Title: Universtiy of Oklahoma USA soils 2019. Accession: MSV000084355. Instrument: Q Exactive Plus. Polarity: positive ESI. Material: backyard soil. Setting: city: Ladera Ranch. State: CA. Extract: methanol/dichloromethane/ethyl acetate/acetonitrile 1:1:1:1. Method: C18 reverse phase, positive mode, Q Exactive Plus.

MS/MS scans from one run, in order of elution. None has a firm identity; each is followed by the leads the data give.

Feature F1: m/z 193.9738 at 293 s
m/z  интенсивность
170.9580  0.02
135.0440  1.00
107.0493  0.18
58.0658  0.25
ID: Unknown.

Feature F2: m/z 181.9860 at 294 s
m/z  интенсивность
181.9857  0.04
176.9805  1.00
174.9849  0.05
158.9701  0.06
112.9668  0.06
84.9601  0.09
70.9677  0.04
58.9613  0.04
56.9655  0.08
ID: Likely inorganic or metal-containing ion. Confidence 0.80.

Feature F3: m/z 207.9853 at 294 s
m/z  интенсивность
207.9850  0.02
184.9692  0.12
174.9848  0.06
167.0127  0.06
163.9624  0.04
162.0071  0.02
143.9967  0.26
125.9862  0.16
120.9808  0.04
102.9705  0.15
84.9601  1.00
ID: Likely inorganic or metal-containing ion. Confidence 0.80.

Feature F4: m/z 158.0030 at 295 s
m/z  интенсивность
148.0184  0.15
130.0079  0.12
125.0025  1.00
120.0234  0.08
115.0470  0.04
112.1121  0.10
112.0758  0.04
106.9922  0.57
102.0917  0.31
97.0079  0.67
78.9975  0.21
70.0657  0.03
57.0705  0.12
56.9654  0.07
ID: Mass differences fit CO to 130.0079.

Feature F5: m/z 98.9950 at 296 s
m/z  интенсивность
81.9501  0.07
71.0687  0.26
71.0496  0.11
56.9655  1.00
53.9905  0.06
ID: Likely inorganic or metal-containing ion. A better scan would help confirm this. Confidence 0.78.

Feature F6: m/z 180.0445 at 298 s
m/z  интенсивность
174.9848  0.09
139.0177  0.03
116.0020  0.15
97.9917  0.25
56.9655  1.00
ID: Likely calcium adduct ion: CaC6H10N3O+. Confidence 0.59.

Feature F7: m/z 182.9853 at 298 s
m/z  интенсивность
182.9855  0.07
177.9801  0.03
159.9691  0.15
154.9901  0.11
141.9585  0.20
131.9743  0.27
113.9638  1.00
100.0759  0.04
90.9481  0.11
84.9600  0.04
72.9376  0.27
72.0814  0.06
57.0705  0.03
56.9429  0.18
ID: Likely inorganic or metal-containing ion. Confidence 0.80.

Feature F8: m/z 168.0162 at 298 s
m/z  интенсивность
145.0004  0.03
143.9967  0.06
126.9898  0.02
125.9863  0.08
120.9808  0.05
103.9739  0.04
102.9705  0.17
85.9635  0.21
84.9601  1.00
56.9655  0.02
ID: Likely inorganic or metal-containing ion. Confidence 0.80.
